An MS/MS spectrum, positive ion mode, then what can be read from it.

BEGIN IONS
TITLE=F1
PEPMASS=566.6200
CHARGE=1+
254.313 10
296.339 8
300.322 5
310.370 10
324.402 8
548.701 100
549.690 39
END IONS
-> The ion is C38H80NO+. A better scan would help confirm this. Elutes at 69.1 min.

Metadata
Organism or sample type: Homo sapiens
MS platform: LTQ Orbitrap Velos
Study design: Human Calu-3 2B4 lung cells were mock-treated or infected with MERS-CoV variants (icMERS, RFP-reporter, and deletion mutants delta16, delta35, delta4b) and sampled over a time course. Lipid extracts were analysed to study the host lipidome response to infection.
Time: 7 hours
Treatment: MERS-CoV expressing RFP infection
Material: Calu-3 2B4 cells
Method: lipidomics, positive mode
Title: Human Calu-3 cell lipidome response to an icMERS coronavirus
